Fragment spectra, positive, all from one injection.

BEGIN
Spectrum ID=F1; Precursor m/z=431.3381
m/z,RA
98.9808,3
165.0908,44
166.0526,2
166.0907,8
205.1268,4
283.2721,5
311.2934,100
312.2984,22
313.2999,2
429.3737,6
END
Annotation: Tentatively Sorbitan stearate, CCCCCCCCCCCCCCCCCC(=O)OCC(O)C1OCC(O)C1O or a related isomer (C24H46O6, [M+H]+). Observed at 485 s.
Possible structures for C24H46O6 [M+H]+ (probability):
  Sorbitan stearate, CCCCCCCCCCCCCCCCCC(=O)OCC(O)C1OCC(O)C1O: 0.57
  2-[2-(2-octadecanoyloxyethoxy)ethoxy]acetic acid, CCCCCCCCCCCCCCCCCC(=O)OCCOCCOCC(=O)O: 0.09
  something else: 0.34
Fragment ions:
  m/z 165.0908 C10H13O2+
  m/z 311.2934 C20H39O2+

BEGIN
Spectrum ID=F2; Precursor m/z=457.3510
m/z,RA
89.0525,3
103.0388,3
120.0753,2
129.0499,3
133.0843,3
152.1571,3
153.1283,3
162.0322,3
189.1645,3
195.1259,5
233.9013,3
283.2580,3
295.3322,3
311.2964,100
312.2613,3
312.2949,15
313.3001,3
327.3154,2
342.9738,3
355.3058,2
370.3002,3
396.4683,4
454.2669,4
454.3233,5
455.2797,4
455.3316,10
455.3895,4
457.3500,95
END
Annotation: Tentative composition C26H49O6+. This scan alone may not settle the call. Observed at 485 s.

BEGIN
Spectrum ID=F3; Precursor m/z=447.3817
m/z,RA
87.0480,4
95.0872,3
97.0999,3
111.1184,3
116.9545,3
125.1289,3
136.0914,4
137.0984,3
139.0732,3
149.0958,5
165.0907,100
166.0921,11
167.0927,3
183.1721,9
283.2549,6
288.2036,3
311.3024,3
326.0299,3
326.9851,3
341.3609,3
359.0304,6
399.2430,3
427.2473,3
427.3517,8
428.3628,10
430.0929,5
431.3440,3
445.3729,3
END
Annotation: Tentative composition C29H51O3+. Observed at 490 s.
Possible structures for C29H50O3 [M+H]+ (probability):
  13-hydroxy-alpha-tocopherol, Cc1c(C)c2c(c(C)c1O)CCC(C)(CCCC(C)CCCC(C)CCCC(C)CO)O2: 0.11
  Cc1c(C)c2c(c(C)c1O)CCC(C)(CCCC(C)CC(O)CC(C)CCCC(C)C)O2: 0.09
  something else: 0.80
Fragment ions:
  m/z 149.0958 C10H13O+
  m/z 165.0907 C10H13O2+
  m/z 428.3628 C29H48O2+•

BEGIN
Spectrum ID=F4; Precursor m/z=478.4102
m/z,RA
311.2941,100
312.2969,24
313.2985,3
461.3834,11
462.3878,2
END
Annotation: The ion is C26H56NO6+. Some main peaks are unassigned, so the spectrum may be mixed. Observed at 491 s.

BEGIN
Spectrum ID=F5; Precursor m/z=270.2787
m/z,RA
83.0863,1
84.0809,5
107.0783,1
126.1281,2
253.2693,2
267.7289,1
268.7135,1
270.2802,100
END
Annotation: Likely formula C17H35NO ([M+H]+, ion C17H36NO+). Observed at 493 s.
Possible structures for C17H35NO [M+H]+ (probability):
  3-(tetradec-1-enylamino)propan-1-ol, CCCCCCCCCCCCC=CNCCCO: 0.12
  something else: 0.88
Fragment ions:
  m/z 83.0863 C6H11+
  m/z 84.0809 C5H10N+
  m/z 126.1281 C8H16N+
  m/z 270.2802 C17H36NO+ precursor

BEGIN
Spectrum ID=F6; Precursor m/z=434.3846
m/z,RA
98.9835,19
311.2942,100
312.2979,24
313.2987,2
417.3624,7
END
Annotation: The ion is C24H52NO5+. Some main peaks are unassigned, so the spectrum may be mixed. Observed at 494 s.

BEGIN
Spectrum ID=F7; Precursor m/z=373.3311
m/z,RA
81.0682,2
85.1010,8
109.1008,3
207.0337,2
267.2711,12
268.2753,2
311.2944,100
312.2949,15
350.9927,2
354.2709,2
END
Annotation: Tentative composition C22H45O4+. This scan alone may not settle the call. Observed at 496 s.
Possible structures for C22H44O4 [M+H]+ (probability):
  2-(2-hydroxyethoxy)ethyl octadecanoate, CCCCCCCCCCCCCCCCCC(=O)OCCOCCO: 0.31
  2-(2-hydroxyethoxy)ethyl 16-methylheptadecanoate, CC(C)CCCCCCCCCCCCCCC(=O)OCCOCCO: 0.11
  2-(2-hydroxyethoxy)ethyl 2-octyldecanoate, CCCCCCCCC(CCCCCCCC)C(=O)OCCOCCO: 0.03
  something else: 0.55
Fragment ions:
  m/z 85.1010 C6H13+
  m/z 311.2944 C20H39O2+ loss of C2H6O2

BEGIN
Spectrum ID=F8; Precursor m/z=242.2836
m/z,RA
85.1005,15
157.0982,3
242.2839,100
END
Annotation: The ion is C16H36N+. Likely class: Organonitrogen compounds. This scan alone may not settle the call. Observed at 496 s.
Fragment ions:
  m/z 85.1005 C6H13+
  m/z 242.2839 C16H36N+ precursor

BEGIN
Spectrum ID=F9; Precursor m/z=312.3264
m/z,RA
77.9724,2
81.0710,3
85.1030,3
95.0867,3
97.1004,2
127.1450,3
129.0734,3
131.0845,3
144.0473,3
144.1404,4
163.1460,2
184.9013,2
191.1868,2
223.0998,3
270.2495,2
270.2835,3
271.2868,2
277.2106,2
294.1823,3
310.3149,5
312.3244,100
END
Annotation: The ion is C20H42NO+. This scan alone may not settle the call. Observed at 496 s.

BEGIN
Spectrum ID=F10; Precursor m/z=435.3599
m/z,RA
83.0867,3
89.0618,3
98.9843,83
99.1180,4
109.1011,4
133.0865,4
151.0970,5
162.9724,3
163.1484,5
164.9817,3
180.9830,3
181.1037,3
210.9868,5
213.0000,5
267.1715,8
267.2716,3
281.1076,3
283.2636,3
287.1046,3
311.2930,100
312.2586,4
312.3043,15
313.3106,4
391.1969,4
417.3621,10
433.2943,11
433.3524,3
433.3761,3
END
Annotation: The ion is C24H52O4P+. Observed at 497 s.

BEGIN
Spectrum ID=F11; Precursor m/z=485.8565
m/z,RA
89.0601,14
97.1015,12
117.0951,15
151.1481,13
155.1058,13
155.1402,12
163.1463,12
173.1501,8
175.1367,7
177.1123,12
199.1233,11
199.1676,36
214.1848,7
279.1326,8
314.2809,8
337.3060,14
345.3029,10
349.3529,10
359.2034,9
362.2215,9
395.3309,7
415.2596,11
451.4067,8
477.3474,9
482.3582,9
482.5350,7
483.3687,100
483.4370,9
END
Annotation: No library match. No confident formula. Fragments with one fitting formula: 151.1481 C11H19+, 97.1015 C7H13+, 89.0601 C4H9O2+. Observed at 498 s.

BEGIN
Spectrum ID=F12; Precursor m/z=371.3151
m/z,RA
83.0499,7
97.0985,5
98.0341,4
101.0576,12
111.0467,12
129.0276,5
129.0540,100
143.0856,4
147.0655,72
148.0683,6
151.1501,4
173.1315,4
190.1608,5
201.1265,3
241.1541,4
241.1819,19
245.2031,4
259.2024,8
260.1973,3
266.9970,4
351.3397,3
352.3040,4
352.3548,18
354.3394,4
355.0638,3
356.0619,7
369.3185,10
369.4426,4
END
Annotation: The ion is C22H43O4+. This scan alone may not settle the call. Observed at 501 s.
Fragment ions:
  m/z 83.0499 C5H7O+
  m/z 129.0540 C6H9O3+
  m/z 143.0856 C11H11+
  m/z 147.0655 C6H11O4+
  m/z 173.1315 C13H17+

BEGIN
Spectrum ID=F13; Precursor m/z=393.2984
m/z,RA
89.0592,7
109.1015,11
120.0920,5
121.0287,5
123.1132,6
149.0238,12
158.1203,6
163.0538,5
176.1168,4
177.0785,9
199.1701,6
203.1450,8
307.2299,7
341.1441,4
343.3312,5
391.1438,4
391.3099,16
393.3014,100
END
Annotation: Tentative composition C24H41O4+. This scan alone may not settle the call. Observed at 501 s.

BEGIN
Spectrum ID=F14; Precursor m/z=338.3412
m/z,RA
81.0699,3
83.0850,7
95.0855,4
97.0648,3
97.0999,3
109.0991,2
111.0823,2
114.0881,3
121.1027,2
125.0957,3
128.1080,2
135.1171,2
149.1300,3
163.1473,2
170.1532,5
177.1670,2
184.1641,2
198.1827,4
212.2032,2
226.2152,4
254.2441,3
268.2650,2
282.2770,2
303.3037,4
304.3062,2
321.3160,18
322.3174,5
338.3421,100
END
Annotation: Likely formula C22H43NO ([M+H]+, ion C22H44NO+). Observed at 502 s.

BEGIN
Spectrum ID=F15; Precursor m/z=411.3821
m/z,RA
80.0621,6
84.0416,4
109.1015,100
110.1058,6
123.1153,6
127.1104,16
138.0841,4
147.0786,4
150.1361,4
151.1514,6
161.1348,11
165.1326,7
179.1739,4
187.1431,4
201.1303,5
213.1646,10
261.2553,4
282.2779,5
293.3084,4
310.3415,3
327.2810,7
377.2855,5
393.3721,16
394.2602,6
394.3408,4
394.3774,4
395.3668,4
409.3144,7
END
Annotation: The ion is C26H51O3+. This scan alone may not settle the call. Observed at 502 s.
Possible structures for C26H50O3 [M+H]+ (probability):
  4-(oxolan-2-yl)butan-2-yl octadecanoate, CCCCCCCCCCCCCCCCCC(=O)OC(C)CCC1CCCO1: 0.22
  6-(oxiran-2-yl)hexyl octadecanoate, CCCCCCCCCCCCCCCCCC(=O)OCCCCCCC1CO1: 0.05
  octyl (Z,12R)-12-hydroxyoctadec-9-enoate, CCCCCCCCOC(=O)CCCCCCCC=CCC(O)CCCCCC: 0.03
  something else: 0.70
Fragment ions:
  m/z 109.1015 C8H13+
  m/z 393.3721 C26H49O2+ loss of H2O

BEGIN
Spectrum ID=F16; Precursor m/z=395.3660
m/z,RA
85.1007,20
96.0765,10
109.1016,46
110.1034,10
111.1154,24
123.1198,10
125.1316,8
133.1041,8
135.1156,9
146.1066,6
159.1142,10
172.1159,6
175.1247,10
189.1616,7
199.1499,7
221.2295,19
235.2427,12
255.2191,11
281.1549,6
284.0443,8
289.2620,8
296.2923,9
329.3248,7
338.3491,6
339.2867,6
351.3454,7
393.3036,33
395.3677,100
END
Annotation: Tentative composition C29H47+. This scan alone may not settle the call. Observed at 505 s.

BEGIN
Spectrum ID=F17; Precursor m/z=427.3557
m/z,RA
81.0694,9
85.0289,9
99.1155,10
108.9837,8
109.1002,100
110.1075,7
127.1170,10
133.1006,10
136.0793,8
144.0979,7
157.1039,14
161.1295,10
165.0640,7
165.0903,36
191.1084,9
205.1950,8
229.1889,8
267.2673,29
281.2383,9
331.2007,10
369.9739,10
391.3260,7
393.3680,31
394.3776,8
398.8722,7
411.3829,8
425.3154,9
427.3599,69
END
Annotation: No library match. No confident formula. Mass differences fit H2S to 393.3680. Fragments with one fitting formula: 81.0694 C6H9+. Observed at 506 s.

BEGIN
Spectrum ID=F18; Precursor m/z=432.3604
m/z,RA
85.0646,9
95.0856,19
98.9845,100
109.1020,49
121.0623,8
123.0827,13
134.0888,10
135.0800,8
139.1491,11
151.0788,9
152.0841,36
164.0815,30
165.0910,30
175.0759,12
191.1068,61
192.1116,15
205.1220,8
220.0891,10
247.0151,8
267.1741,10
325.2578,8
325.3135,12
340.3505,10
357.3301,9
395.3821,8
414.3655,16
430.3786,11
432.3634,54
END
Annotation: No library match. No confident formula. Fragments with one fitting formula: 165.0910 C10H13O2+, 135.0800 C9H11O+, 95.0856 C7H11+, 85.0646 C5H9O+. Observed at 507 s.

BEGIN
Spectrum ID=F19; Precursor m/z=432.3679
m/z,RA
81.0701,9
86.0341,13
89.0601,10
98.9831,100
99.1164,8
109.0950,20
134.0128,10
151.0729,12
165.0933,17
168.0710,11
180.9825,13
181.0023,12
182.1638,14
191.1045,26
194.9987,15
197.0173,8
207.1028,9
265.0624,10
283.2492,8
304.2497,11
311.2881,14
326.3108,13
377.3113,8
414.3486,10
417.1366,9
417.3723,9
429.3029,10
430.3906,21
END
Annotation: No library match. No confident formula. Fragments with one fitting formula: 99.1164 C7H15+, 89.0601 C4H9O2+, 81.0701 C6H9+. Observed at 508 s.

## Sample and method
Species: Homo sapiens
MS platform: maXis impact HD
This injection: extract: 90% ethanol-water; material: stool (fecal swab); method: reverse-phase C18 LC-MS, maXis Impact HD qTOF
Study: American Gut Phase 1 - Metabolomics
Tags: human, stool, fecal, metabolome
Accession: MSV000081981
